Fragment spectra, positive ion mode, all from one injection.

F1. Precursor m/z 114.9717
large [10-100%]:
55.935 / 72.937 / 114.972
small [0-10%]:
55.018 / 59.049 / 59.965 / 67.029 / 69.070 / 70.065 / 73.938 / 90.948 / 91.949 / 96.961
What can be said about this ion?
Likely inorganic or metal-containing ion. Confidence 0.80. Eluted at 1 s.

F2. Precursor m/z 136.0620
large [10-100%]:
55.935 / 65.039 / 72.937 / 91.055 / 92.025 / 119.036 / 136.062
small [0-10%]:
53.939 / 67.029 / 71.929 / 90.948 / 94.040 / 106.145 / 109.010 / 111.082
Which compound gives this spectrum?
Composition C5H6N5+; not identified further. Eluted at 9 s.

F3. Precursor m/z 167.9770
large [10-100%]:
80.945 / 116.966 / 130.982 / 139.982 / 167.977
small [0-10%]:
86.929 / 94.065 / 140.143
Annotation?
Likely inorganic or metal-containing ion. Confidence 0.80. Eluted at 20 s.

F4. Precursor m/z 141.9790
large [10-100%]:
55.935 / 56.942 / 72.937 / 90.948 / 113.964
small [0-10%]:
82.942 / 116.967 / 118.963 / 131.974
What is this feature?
Likely inorganic or metal-containing ion. Confidence 0.80. Eluted at 22 s.

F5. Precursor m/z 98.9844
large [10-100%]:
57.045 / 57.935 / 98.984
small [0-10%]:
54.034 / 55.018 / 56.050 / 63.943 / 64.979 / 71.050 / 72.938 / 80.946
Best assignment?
Likely inorganic or metal-containing ion. This scan alone may not settle the call. Confidence 0.78. Eluted at 49 s.

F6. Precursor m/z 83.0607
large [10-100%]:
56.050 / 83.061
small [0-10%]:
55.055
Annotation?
C4H7N2+; most likely C4H6N2 as [M+H]+. No structure assigned. This scan alone may not settle the call. Confidence 0.73. Eluted at 52 s.
Peaks: 56.050: C3H6N+ (loss of HCN); 83.061: C4H7N2+ precursor
Ranked candidates for C4H6N2 [M+H]+: Fomepizole, Cc1cn[nH]c1: 0.31; 1-Methylimidazole, Cn1ccnc1: 0.05; 4-methylimidazole, Cc1cnc[nH]1: 0.03; something else: 0.61

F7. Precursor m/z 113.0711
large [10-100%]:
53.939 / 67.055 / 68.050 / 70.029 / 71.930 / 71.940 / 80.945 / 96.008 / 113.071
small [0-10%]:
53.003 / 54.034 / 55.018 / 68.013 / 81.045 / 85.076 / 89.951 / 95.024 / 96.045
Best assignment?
Tentative composition C5H9N2O+. Eluted at 65 s.

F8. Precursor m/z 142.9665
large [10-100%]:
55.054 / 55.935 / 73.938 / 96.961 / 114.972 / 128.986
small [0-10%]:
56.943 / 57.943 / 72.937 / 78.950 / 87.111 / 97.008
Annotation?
Likely inorganic or metal-containing ion. Confidence 0.80. Eluted at 66 s.

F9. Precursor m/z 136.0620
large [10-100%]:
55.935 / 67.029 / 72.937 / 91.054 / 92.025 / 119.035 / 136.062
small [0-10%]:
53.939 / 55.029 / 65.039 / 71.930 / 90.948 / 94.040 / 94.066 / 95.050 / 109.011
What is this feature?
Composition C5H6N5+; not identified further. Eluted at 81 s.

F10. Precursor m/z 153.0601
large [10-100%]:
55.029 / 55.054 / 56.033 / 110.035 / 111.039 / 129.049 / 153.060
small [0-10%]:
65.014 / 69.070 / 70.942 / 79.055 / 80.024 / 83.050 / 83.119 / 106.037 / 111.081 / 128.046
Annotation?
Composition C5H6N5O+; not identified further. What was isolated is the M+1 isotope of that ion. Eluted at 85 s.

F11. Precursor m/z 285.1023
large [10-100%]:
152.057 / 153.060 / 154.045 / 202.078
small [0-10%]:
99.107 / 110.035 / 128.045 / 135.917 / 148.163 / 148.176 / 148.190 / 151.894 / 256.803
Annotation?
Losses from the precursor: C5H8O4 to 153.060. Low-mass fragments fit 110.035 C4H4N3O+. Eluted at 85 s.

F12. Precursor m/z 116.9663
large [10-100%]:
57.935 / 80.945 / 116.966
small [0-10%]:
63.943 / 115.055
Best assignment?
Likely inorganic or metal-containing ion. Confidence 0.65. Eluted at 97 s.

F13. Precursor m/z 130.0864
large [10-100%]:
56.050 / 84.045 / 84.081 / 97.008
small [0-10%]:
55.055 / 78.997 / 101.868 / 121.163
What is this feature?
[M+H]+ of C6H11NO2; best candidate, uncertain: Pipecolic acid, O=C(O)C1CCCCN1. Likely class: Carboxylic acids and derivatives. Confidence 0.66. Eluted at 99 s.
Peaks: 55.055: C4H7+ (loss of C2H5NO2); 56.050: C3H6N+ (loss of C3H6O2); 84.045: C4H6NO+ (loss of C2H6O); 84.081: C5H10N+ (loss of CH2O2)
Ranked candidates for C6H11NO2 [M+H]+: Pipecolic acid, O=C(O)C1CCCCN1: 0.66; something else: 0.34

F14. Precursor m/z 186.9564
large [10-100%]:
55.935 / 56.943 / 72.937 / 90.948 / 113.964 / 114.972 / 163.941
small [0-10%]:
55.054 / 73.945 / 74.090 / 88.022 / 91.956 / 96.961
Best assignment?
Likely inorganic or metal-containing ion. Confidence 0.80. Eluted at 120 s.

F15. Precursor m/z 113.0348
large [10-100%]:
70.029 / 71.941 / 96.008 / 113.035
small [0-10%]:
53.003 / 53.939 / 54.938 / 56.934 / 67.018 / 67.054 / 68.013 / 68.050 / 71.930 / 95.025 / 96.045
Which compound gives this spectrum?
[M+H]+ of C4H4N2O2, probably Uracil, O=c1cc[nH]c(=O)[nH]1. Likely class: Diazines. Confidence 0.71. Eluted at 131 s.
Peaks: 53.003: C3HO+ (loss of CH4N2O); 68.013: C3H2NO+ (loss of CH3NO); 70.029: C3H4NO+ (loss of HNCO); 95.025: C4H3N2O+ (loss of H2O); 96.008: C4H2NO2+ (loss of NH3); 113.035: C4H5N2O2+ precursor
Ranked candidates for C4H4N2O2 [M+H]+: Uracil, O=c1cc[nH]c(=O)[nH]1: 0.71; 4-iminooxazin-3-one, N=c1cco[nH]c1=O: 0.04; something else: 0.25

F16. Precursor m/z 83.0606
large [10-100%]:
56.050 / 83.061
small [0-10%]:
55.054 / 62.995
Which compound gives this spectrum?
C4H7N2+; most likely C4H6N2 as [M+H]+. No structure assigned. Confidence 0.80. Eluted at 143 s.
Peaks: 56.050: C3H6N+ (loss of HCN); 83.061: C4H7N2+ precursor
Ranked candidates for C4H6N2 [M+H]+: Fomepizole, Cc1cn[nH]c1: 0.41; 4-methylimidazole, Cc1cnc[nH]1: 0.06; 1-Methylimidazole, Cn1ccnc1: 0.06; something else: 0.47

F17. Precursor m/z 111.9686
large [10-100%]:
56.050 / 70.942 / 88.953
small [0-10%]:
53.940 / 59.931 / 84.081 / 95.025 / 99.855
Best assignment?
Likely inorganic or metal-containing ion. Confidence 0.80. Eluted at 145 s.

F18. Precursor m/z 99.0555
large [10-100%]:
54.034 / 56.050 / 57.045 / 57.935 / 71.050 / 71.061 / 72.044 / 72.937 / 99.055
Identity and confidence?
Tentative composition C4H7N2O+. Confidence 0.68. Eluted at 166 s.
Peaks: 54.034: C3H4N+ (loss of CH3NO); 56.050: C3H6N+ (loss of HNCO); 57.045: C2H5N2+ (loss of C2H2O); 71.061: C3H7N2+ (loss of CO); 72.044: C3H6NO+ (loss of HCN); 99.055: C4H7N2O+ precursor

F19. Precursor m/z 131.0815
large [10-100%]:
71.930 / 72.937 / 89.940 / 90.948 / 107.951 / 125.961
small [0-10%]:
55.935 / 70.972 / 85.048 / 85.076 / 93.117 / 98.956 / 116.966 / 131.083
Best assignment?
Likely inorganic or metal-containing ion. Confidence 0.80. Eluted at 190 s.

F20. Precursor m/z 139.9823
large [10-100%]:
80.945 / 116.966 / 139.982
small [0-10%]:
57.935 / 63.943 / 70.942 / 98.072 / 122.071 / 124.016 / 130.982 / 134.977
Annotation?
Likely inorganic or metal-containing ion. Confidence 0.65. Eluted at 241 s.

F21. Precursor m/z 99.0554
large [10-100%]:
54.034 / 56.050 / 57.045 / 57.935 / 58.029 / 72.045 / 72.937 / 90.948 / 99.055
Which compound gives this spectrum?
C4H7N2O+; most likely C4H6N2O as [M+H]+. No structure assigned. Confidence 0.87. Eluted at 245 s.
Peaks: 54.034: C3H4N+ (loss of CH3NO); 56.050: C3H6N+ (loss of HNCO); 57.045: C2H5N2+ (loss of C2H2O); 58.029: C2H4NO+ (loss of C2H3N); 72.045: C3H6NO+ (loss of HCN); 99.055: C4H7N2O+ precursor

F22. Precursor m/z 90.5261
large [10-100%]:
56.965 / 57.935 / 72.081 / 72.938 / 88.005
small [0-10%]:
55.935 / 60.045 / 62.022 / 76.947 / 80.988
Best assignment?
Unknown. Eluted at 260 s.

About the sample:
Instrument: Orbitrap Fusion Lumos
Study design: Aryl hydrocarbon receptor modulators were sought in white button mushrooms.
Preparation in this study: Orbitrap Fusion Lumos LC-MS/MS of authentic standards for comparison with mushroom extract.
Sample metadata: material: benzothiazole; run type: standard
Study: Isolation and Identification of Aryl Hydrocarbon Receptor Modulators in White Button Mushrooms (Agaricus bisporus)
Tags: AHR receptor, White botton mushroom, mass spectrometry
